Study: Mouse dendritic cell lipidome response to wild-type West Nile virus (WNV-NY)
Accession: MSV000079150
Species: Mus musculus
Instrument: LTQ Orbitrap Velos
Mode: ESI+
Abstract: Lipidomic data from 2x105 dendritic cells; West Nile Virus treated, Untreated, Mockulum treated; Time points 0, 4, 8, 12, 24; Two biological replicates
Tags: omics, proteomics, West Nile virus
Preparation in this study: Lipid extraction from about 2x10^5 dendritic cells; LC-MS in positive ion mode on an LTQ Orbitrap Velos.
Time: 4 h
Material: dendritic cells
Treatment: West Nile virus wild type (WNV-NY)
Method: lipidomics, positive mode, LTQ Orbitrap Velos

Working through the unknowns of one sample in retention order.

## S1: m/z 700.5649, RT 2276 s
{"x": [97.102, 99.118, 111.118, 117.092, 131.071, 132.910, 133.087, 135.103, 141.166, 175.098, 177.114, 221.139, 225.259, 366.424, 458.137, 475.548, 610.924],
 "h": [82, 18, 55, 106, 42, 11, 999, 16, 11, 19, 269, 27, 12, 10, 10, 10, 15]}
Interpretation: Tentatively CCCCCCCCCCCCCCCCOCCOCCOCCOCCOCCOCCOCCOCCOCCOCCO or a related isomer (C36H74O11, [M+NH4]+).
Ranked candidates for C36H74O11 [M+NH4]+: CCCCCCCCCCCCCCCCOCCOCCOCCOCCOCCOCCOCCOCCOCCOCCO 31%; none of these 69%
Fragment ions: 177.114 = C8H17O4+; 133.087 = C6H13O3+; 131.071 = C6H11O3+; 117.092 = C6H13O2+; 111.118 = C8H15+; 97.102 = C7H13+

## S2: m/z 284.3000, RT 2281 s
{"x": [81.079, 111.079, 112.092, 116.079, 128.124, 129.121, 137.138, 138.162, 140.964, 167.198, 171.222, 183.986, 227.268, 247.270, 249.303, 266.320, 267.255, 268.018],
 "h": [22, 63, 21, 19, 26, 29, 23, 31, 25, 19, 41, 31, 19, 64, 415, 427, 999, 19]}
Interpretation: Best ion formula, uncertain: C18H38NO+. This scan alone may not settle the call.

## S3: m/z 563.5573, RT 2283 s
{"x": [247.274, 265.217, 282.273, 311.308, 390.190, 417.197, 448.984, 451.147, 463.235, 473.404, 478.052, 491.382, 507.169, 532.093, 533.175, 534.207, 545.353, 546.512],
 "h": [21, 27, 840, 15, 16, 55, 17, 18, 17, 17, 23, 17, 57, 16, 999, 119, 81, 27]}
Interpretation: Best ion formula, uncertain: C36H71N2O2+. Another ion of the same compound would help confirm this. Much of the strong signal is not assigned to this ion.

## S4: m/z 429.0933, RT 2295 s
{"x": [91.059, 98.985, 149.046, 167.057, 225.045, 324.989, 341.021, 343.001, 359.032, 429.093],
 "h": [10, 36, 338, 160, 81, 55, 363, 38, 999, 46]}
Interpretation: Likely siloxane background ion.

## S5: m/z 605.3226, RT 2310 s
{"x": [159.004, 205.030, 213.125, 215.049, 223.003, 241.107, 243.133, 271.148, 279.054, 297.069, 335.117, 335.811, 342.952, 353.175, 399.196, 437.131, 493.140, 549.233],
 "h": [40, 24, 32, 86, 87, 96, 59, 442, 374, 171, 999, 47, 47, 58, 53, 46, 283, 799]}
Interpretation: Composition C33H51O6P2+; not identified further. This scan alone may not settle the call.

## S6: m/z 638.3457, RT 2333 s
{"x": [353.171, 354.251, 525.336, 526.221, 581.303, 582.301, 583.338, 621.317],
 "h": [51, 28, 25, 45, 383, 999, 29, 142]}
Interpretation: Precursor loses NH3 to 621.317. Tentative formulas, best first: C35H48N3O8+ 0.14.

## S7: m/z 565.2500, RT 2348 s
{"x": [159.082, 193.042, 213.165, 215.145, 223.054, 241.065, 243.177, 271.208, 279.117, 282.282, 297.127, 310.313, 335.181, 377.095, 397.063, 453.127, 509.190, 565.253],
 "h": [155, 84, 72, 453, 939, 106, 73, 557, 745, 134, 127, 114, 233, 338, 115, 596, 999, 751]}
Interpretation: Best ion formula, uncertain: C29H43O7P2+.
Fragment ions: 565.253 = C29H43O7P2+ (precursor); 509.190 = C25H35O7P2+ (loss of C4H8); 453.127 = C21H27O7P2+ (loss of C8H16); 397.063 = C17H19O7P2+ (loss of C12H24); 377.095 = C15H23O7P2+ (loss of C14H20); 271.208 = C19H27O+; 243.177 = C17H23O+; 215.145 = C15H19O+; 213.165 = C16H21+; 159.082 = C11H11O+

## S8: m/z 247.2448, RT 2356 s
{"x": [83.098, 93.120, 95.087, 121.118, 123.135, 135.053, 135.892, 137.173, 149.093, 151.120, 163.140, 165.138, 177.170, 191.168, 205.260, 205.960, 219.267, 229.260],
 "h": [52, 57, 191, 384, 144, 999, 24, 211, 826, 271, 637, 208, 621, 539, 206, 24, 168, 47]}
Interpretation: Composition C18H31+; not identified further. This scan alone may not settle the call. Much of the strong signal is not assigned to this ion.

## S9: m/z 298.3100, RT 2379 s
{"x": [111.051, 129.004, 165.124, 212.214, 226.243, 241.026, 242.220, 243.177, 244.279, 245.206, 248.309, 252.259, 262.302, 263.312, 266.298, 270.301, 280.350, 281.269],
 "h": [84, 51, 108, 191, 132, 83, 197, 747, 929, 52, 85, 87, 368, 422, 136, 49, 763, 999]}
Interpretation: Precursor loses 3 H2O to 244.279.

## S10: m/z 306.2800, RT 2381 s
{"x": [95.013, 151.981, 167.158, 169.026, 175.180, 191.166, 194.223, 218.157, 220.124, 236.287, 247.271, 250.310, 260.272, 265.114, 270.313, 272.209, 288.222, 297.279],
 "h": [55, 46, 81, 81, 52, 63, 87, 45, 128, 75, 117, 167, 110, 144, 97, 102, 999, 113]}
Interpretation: Best ion formula, uncertain: C18H37NNaO+. Another ion of the same compound would help confirm this. Much of the strong signal is not assigned to this ion.

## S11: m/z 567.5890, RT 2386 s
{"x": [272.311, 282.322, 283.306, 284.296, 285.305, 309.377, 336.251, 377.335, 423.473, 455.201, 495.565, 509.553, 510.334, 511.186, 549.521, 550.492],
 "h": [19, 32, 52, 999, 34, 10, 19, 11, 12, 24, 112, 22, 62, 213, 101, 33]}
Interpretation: Possibly a dimer of the ion at 284.296. Tentative formulas, best first: C36H75N2O2+ 0.33.

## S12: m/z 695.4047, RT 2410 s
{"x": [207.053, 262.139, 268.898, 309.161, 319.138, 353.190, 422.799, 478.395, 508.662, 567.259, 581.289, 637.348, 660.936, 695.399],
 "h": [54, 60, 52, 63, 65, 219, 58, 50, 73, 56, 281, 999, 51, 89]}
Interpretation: Not annotated.

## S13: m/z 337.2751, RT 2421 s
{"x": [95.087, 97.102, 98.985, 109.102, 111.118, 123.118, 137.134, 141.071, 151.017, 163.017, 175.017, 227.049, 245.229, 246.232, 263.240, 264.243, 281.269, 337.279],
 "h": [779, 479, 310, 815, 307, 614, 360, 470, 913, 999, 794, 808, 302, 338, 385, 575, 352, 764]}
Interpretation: Best ion formula, uncertain: C21H37O3+.
Fragment ions: 337.279 = C21H37O3+ (precursor); 263.240 = C18H31O+ (loss of C3H6O2); 245.229 = C18H29+ (loss of C3H8O3); 141.071 = C11H9+ (loss of C10H28O3); 137.134 = C10H17+; 123.118 = C9H15+; 111.118 = C8H15+; 109.102 = C8H13+; 97.102 = C7H13+; 95.087 = C7H11+

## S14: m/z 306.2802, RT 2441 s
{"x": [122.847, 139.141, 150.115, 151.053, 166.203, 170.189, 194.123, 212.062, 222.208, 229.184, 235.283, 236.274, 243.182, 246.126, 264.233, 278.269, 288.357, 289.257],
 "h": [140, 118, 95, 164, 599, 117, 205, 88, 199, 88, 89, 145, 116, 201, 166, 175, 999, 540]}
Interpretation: Precursor loses NH3 to 289.257, C3H6 to 264.233.

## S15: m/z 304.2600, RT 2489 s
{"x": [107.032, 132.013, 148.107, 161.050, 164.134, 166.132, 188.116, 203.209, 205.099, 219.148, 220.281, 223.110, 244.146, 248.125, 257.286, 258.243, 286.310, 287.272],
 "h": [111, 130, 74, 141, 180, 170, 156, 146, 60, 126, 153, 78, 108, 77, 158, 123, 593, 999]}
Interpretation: Best ion formula, uncertain: C18H35NNaO+. Another ion of the same compound would help confirm this. Much of the strong signal is not assigned to this ion.

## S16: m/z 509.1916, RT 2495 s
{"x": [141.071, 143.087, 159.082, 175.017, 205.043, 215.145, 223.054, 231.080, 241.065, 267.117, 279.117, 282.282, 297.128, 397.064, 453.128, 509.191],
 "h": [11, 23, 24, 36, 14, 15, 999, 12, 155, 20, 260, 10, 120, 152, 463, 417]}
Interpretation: Likely metal adduct ion.

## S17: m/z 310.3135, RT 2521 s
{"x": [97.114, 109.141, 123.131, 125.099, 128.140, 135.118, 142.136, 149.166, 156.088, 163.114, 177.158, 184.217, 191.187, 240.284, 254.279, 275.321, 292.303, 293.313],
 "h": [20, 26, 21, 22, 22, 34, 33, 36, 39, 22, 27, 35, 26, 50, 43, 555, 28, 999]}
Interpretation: Best ion formula, uncertain: C20H40NO+.

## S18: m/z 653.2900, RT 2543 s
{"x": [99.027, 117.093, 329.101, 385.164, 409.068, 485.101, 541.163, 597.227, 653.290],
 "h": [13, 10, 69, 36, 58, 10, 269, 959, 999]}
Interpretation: Precursor loses C4H8 to 597.227. Tentative formulas, best first: C36H40F3N2O6+ 0.27.

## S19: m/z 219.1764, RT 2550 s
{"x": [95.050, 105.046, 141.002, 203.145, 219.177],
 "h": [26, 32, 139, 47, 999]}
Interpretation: Best ion formula, uncertain: C15H23O+.

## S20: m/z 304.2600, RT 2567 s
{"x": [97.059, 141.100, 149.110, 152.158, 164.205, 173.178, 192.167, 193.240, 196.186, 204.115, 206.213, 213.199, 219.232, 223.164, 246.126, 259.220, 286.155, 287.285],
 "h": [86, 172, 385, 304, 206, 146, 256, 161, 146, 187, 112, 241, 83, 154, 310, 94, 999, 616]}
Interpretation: Composition C18H35NNaO+; not identified further. Another ion of the same compound would help confirm this.

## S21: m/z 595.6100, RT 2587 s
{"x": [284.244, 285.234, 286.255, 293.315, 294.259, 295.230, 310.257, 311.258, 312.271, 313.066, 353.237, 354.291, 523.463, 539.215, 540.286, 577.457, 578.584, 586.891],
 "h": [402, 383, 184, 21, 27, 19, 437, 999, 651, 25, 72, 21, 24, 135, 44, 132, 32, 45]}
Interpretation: Tentative formulas, best first: C39H79O3+ 0.50. If right, neutral C39H78O3, [M+H]+.

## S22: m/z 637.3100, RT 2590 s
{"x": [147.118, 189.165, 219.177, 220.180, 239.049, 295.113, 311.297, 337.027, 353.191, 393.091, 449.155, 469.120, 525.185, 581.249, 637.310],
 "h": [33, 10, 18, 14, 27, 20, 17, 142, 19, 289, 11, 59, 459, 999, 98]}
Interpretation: Best ion formula, uncertain: C33H51O8P2+.
Ranked candidates for C33H50O8P2 [M+H]+: CC(C)(C)c1ccc(OP2(=O)OCC3(CO2)COP(=O)(Oc2ccc(C(C)(C)C)cc2C(C)(C)C)OC3)c(C(C)(C)C)c1 17%; none of these 83%
Fragment ions: 637.310 = C33H51O8P2+ (precursor); 581.249 = C29H43O8P2+ (loss of C4H8); 525.185 = C25H35O8P2+ (loss of C8H16); 469.120 = C21H27O8P2+ (loss of C12H24); 393.091 = C15H23O8P2+

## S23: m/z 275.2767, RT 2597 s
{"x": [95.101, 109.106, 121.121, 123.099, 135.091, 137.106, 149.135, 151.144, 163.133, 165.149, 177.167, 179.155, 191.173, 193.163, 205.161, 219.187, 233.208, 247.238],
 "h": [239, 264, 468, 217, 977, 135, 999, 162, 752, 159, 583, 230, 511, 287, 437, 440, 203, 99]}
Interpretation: Composition C20H35+; not identified further. This scan alone may not settle the call. Much of the strong signal is not assigned to this ion.

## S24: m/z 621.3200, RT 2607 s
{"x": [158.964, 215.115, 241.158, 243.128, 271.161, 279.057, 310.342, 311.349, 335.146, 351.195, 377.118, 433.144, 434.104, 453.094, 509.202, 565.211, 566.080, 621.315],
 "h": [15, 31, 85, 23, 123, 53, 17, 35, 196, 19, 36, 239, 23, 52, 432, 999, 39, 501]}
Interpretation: Best ion formula, uncertain: C33H51O7P2+. This scan alone may not settle the call. Much of the strong signal is not assigned to this ion.

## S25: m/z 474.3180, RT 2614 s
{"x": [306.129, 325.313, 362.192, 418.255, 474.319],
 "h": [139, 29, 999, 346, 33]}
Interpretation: Best ion formula, uncertain: C28H45NO3P+.
Ranked candidates for C28H44NO3P [M+H]+: CC(C)(C)c1ccc(OP(N)(=O)Oc2ccc(C(C)(C)C)cc2C(C)(C)C)c(C(C)(C)C)c1 (in silico) 18%; none of these 82%
Fragment ions: 474.319 = C28H45NO3P+ (precursor); 418.255 = C24H37NO3P+ (loss of C4H8); 362.192 = C20H29NO3P+ (loss of C8H16); 306.129 = C16H21NO3P+ (loss of C12H24)
